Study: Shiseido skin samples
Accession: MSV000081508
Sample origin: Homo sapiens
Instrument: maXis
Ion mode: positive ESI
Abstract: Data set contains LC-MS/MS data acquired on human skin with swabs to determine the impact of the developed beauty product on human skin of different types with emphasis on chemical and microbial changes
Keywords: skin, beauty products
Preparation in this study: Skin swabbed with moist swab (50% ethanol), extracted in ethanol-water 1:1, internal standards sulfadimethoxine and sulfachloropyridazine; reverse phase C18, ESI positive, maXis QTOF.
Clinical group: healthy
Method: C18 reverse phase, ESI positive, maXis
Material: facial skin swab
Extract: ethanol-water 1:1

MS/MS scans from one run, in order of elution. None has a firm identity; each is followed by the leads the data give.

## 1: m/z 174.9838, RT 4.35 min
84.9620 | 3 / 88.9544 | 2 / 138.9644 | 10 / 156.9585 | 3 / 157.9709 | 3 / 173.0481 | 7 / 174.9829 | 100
Likely inorganic or metal-containing ion. A better scan would help confirm this. (p = 0.78)

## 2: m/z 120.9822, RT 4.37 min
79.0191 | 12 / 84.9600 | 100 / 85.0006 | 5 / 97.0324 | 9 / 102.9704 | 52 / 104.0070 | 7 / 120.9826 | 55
Likely inorganic or metal-containing ion. A better scan would help confirm this. (p = 0.71)

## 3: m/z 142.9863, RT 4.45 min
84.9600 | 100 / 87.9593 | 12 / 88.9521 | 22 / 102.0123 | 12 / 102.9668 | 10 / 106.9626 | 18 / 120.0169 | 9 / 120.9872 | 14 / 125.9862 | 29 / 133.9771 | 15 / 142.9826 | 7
Likely inorganic or metal-containing ion. (p = 0.80)

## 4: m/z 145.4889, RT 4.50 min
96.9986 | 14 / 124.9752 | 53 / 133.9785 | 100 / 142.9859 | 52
Likely inorganic or metal-containing ion. (p = 0.80)

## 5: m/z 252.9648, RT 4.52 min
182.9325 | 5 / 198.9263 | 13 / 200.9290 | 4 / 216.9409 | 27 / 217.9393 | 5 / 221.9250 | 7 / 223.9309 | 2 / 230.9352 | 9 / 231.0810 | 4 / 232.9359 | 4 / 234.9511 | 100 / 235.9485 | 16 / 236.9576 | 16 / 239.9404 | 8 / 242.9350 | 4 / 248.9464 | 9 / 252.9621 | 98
Likely inorganic or metal-containing ion. (p = 0.80)

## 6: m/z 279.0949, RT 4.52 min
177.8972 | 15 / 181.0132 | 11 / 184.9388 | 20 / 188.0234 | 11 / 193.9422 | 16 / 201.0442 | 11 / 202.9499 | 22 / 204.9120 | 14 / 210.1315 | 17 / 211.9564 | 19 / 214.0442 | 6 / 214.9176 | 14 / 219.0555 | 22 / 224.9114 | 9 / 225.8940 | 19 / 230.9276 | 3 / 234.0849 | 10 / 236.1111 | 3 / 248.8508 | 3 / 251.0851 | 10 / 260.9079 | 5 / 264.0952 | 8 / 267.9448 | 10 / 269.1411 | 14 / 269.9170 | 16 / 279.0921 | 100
Best ion formula, uncertain: C18H16OP+. A better scan would help confirm this. Some main peaks are unassigned, so the spectrum may be mixed.

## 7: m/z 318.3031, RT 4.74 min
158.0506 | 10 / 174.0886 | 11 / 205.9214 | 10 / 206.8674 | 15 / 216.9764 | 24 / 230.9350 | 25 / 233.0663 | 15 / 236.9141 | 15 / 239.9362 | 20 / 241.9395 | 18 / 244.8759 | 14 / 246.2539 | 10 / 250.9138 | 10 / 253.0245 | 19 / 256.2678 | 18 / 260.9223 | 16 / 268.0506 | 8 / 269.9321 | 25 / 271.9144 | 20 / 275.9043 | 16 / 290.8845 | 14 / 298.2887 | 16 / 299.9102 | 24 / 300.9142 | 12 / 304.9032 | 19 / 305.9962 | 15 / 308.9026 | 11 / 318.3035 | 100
Best ion formula, uncertain: C18H40NO3+. A better scan would help confirm this. Some main peaks are unassigned, so the spectrum may be mixed.

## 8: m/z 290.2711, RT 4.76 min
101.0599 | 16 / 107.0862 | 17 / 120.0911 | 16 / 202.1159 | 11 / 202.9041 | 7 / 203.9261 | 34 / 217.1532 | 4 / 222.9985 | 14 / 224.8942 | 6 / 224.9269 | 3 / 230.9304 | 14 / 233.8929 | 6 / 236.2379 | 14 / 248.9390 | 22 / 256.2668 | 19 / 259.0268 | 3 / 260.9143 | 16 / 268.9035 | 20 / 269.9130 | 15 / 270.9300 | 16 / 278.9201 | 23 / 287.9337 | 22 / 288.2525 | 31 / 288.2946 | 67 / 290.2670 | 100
Best ion formula, uncertain: C16H36NO3+. A better scan would help confirm this. Some main peaks are unassigned, so the spectrum may be mixed.

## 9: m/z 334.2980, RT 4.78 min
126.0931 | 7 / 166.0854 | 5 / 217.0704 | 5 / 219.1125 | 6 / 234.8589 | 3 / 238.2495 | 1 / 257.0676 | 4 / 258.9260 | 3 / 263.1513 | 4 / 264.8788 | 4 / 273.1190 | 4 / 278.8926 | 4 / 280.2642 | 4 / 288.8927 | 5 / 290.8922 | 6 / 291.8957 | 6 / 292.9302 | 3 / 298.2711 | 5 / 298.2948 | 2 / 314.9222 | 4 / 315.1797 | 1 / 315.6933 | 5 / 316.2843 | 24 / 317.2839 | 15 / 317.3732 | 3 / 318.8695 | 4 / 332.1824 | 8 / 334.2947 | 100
Best ion formula, uncertain: C18H40NO4+. A better scan would help confirm this.

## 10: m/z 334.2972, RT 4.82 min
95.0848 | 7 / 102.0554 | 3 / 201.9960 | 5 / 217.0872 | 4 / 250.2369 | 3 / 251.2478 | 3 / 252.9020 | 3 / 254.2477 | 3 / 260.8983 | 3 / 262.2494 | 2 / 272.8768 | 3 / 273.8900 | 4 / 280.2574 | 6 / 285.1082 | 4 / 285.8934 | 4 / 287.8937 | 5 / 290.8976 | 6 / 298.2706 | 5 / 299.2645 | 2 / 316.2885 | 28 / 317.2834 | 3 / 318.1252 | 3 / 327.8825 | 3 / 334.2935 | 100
Best ion formula, uncertain: C18H40NO4+. A better scan would help confirm this.

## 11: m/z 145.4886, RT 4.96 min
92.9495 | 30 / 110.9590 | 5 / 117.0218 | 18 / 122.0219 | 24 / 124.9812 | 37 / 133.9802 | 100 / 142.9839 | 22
Likely inorganic or metal-containing ion. A better scan would help confirm this. (p = 0.76)

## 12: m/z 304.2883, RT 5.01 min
95.0867 | 34 = C7H11+ / 171.1223 | 16 / 174.8983 | 19 / 192.9579 | 11 / 203.0506 | 26 / 211.0287 | 14 / 229.0339 | 20 / 250.2538 | 11 = C17H32N+ / 251.9093 | 17 / 252.9028 | 19 / 256.2572 | 28 / 258.1862 | 19 / 268.2607 | 100 = C17H34NO+ / 269.2505 | 18 = C17H33O2+ / 269.9208 | 12 / 286.2775 | 30 = C17H36NO2+ / 287.1779 | 14 / 287.2791 | 32
Best ion formula, uncertain: C17H38NO3+. A better scan would help confirm this. (p = 0.79)

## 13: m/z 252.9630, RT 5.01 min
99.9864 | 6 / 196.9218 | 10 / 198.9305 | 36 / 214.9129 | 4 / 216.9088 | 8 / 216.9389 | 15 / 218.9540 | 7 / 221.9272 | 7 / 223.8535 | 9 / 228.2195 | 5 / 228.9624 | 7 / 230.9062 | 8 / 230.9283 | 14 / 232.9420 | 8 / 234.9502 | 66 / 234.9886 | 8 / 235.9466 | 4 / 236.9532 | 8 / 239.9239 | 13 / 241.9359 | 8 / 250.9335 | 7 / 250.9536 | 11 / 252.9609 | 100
Likely inorganic or metal-containing ion. A better scan would help confirm this. (p = 0.78)

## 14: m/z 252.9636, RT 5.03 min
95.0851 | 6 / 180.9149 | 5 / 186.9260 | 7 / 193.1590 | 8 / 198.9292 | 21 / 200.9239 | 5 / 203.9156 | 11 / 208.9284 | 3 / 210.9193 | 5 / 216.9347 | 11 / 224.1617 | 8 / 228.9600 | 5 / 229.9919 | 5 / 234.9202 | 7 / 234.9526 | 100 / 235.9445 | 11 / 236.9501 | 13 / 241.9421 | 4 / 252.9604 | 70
Likely inorganic or metal-containing ion. A better scan would help confirm this. (p = 0.76)

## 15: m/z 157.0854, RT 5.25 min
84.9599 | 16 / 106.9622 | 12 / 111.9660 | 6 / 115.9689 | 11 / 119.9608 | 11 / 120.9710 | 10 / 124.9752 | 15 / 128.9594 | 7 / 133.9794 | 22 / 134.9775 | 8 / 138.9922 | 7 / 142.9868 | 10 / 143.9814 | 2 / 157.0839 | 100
Likely inorganic or metal-containing ion. A better scan would help confirm this. (p = 0.75)

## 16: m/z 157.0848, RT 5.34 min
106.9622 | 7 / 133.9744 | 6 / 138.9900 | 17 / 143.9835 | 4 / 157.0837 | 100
Likely inorganic or metal-containing ion. A better scan would help confirm this. (p = 0.75)

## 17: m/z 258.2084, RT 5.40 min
76.0398 | 100 = C2H6NO2+ / 81.0726 | 4 / 95.0860 | 6 = C7H11+ / 97.1020 | 3 / 99.1149 | 3 / 109.1003 | 7 = C8H13+ / 113.1297 | 2 / 115.1111 | 3 / 123.1181 | 10 = C9H15+ / 124.1178 | 3 / 133.0847 | 4 / 165.1615 | 3 / 166.1716 | 4 / 183.1741 | 49 = C12H23O+ / 184.1801 | 5 / 184.1960 | 4 / 199.0739 | 3 / 203.9160 | 5 / 240.1933 | 4 = C14H26NO2+ / 258.2053 | 59 = precursor
[M+H]+ of C14H27NO3; probably N-Lauroylglycine, CCCCCCCCCCCC(=O)NCC(=O)O or a near isomer. (p = 0.89).
Candidates for C14H27NO3 [M+H]+, with the chance of each: N-Lauroylglycine, CCCCCCCCCCCC(=O)NCC(=O)O 0.89; none of these 0.11

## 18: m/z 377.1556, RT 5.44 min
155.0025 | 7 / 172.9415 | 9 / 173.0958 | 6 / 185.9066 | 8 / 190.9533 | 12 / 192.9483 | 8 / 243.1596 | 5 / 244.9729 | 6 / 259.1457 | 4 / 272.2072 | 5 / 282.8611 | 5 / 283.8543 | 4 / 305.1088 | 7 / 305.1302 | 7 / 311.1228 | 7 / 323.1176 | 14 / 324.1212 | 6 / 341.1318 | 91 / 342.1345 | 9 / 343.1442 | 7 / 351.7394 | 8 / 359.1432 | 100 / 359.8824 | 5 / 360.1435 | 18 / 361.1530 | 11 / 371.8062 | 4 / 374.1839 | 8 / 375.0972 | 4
Neutral losses: H2O to 359.1432, 2 H2O to 341.1318. No confident formula. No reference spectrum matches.

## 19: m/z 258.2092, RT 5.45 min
76.0404 | 100 = C2H6NO2+ / 76.0620 | 11 / 95.0845 | 26 = C7H11+ / 109.1019 | 8 = C8H13+ / 113.1353 | 9 / 123.1270 | 2 / 154.1337 | 5 / 165.1604 | 9 / 166.1633 | 9 / 166.9040 | 9 / 183.1738 | 60 = C12H23O+ / 220.9312 | 6 / 230.9274 | 6 / 238.9129 | 4 / 258.2073 | 56 = precursor
[M+H]+ of C14H27NO3; probably N-Lauroylglycine, CCCCCCCCCCCC(=O)NCC(=O)O or a near isomer. Likely class: Carboxylic acids and derivatives. (p = 0.86).
Candidates for C14H27NO3 [M+H]+, with the chance of each: N-Lauroylglycine, CCCCCCCCCCCC(=O)NCC(=O)O 0.86; none of these 0.14
